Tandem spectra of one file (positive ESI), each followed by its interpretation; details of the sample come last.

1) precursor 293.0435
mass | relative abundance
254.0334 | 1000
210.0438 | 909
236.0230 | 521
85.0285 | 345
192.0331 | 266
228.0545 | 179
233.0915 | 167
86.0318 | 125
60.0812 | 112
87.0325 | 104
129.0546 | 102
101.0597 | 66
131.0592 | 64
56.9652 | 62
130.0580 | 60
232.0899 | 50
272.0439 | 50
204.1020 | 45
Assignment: Reads as calcium adduct ion (CaC11H13N2O5+). Estimated probability 0.75. RT 75 s.

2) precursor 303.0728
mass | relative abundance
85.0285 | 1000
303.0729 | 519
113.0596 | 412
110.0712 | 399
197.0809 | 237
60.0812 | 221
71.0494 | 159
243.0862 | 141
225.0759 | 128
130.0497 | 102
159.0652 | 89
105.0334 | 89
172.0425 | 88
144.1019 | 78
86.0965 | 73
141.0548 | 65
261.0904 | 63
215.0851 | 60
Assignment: By mass alone: 141.0548 C7H9O3+, 130.0497 C5H8NO3+, 86.0965 C5H12N+, 85.0285 C4H5O2+, 71.0494 C4H7O+, 60.0812 C3H10N+. RT 75 s.

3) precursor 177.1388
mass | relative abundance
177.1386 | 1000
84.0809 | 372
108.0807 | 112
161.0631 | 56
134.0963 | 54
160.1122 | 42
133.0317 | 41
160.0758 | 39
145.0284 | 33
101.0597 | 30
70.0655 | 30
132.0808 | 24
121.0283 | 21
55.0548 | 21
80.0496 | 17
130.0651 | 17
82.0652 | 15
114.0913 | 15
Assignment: Likely formula C11H16N2 ([M+H]+, ion C11H17N2+). Estimated probability 0.71. RT 75 s.
Peak formulas, by exact mass: m/z 55.0548 C4H7+ loss of C7H10N2; m/z 70.0655 C4H8N+ loss of C7H9N; m/z 80.0496 C5H6N+ loss of C6H11N; m/z 82.0652 C5H8N+ loss of C6H9N; m/z 84.0809 C5H10N+ loss of C6H7N; m/z 108.0807 C7H10N+ loss of C4H7N; m/z 132.0808 C9H10N+ loss of C2H7N; m/z 134.0963 C9H12N+ loss of C2H5N; m/z 160.1122 C11H14N+ loss of NH3; m/z 177.1386 C11H17N2+ (precursor)

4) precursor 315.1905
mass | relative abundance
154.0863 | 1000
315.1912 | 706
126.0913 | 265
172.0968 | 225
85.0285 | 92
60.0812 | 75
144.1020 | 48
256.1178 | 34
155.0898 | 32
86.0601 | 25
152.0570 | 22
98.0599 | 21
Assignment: Likely formula C15H26N2O5 ([M+H]+, ion C15H27N2O5+). A better scan would help confirm this. Estimated probability 0.87. RT 77 s.
Peak formulas, by exact mass: m/z 60.0812 C3H10N+; m/z 85.0285 C4H5O2+; m/z 126.0913 C7H12NO+ loss of C8H15NO4; m/z 144.1020 C7H14NO2+ loss of C8H13NO3; m/z 154.0863 C8H12NO2+ loss of C7H15NO3; m/z 172.0968 C8H14NO3+ loss of C7H13NO2; m/z 315.1912 C15H27N2O5+ (precursor)

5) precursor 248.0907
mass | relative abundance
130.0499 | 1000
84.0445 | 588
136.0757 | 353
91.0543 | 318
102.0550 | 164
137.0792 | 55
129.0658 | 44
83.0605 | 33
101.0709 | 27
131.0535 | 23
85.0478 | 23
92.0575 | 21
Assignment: [M+H-H2O]+ of C13H15NO5; a weak lead is N-Phenylacetylglutamic acid, O=C(O)CCC(NC(=O)Cc1ccccc1)C(=O)O or something close to it. Class: Carboxylic acids and derivatives. Estimated probability 0.63. RT 79 s.
Peak formulas, by exact mass: m/z 84.0445 C4H6NO+ loss of C9H8O3; m/z 91.0543 C7H7+ loss of C6H7NO4; m/z 102.0550 C4H8NO2+ loss of C9H6O2; m/z 130.0499 C5H8NO3+ loss of C8H6O; m/z 136.0757 C8H10NO+ loss of C5H4O3
Structure candidates for C13H15NO5 [M+H-H2O]+, most likely first: N-Phenylacetylglutamic acid, O=C(O)CCC(NC(=O)Cc1ccccc1)C(=O)O: 45%; none of these: 55%

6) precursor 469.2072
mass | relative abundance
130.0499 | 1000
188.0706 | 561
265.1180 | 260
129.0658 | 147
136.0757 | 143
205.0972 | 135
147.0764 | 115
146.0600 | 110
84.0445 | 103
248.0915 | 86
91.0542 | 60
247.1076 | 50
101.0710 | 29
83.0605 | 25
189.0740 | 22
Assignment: Tentative composition C24H29N4O6+. Class: Carboxylic acids and derivatives. Estimated probability 0.76. RT 80 s.
Peak formulas, by exact mass: m/z 84.0445 C4H6NO+; m/z 91.0542 C7H7+; m/z 129.0658 C5H9N2O2+; m/z 130.0499 C5H8NO3+; m/z 136.0757 C8H10NO+; m/z 146.0600 C9H8NO+; m/z 147.0764 C5H11N2O3+; m/z 188.0706 C11H10NO2+; m/z 205.0972 C11H13N2O2+; m/z 247.1076 C13H15N2O3+; m/z 248.0915 C13H14NO4+; m/z 265.1180 C13H17N2O4+

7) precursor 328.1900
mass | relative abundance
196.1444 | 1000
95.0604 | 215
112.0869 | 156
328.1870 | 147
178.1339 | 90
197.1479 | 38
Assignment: By mass alone: 112.0869 C5H10N3+, 95.0604 C5H7N2+. RT 81 s.

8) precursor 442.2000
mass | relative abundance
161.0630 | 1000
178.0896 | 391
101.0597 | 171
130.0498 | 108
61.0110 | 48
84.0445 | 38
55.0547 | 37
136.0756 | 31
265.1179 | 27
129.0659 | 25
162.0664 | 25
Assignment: By mass alone: 130.0498 C5H8NO3+. Candidate ion formulas, none certain: C20H32N3O6S+ (score 0.35, explains 95%). RT 83 s.

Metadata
Organism or sample type: Homo sapiens
Acquired on: Q Exactive
Material: urine
Extract: methanol
Method: C18 positive ESI, Q Exactive
Clinical group: healthy
Title: Amerindians UrbanizationGradient
Keywords: feces, urine, skin, urban
Accession: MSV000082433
